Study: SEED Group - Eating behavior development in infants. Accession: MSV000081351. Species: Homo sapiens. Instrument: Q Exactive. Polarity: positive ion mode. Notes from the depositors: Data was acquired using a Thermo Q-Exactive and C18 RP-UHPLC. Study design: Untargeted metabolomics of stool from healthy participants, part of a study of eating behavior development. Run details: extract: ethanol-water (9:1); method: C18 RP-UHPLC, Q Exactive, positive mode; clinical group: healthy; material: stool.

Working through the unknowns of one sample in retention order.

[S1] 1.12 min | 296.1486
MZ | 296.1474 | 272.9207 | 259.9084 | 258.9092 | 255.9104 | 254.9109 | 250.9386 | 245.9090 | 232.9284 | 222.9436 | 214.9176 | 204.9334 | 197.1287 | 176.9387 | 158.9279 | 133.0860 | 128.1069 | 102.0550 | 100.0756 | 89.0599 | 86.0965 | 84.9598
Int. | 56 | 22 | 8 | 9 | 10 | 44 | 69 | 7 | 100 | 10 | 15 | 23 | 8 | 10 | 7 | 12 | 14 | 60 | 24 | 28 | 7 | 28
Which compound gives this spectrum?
By mass alone: 102.0550 C4H8NO2+, 89.0599 C4H9O2+, 86.0965 C5H12N+. Possible markers: 89.0599 (polyethylene glycol unit). No formula scored well. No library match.

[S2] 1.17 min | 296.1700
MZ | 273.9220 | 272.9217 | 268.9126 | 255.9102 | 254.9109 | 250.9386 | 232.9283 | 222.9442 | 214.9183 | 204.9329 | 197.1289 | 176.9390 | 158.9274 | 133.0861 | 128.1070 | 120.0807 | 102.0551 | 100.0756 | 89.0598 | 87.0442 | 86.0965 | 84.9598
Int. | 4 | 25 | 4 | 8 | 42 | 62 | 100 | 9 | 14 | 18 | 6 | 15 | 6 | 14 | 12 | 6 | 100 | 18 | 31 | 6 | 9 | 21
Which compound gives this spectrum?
Best ion formula, uncertain: C11H23N5NaO3+. Another ion of the same compound would help confirm this. Much of the strong signal is not assigned to this ion.

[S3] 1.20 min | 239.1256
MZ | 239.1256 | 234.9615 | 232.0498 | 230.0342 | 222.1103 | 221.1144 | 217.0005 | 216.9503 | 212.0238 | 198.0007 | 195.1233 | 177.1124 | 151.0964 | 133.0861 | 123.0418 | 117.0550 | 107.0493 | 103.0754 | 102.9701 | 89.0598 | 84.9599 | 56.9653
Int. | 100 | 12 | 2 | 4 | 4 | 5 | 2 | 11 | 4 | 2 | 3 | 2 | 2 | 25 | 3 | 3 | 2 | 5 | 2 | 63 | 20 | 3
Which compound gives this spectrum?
By mass alone: 117.0550 C5H9O3+, 103.0754 C5H11O2+, 89.0598 C4H9O2+. Possible markers: 89.0598 (polyethylene glycol unit). No formula scored well. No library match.
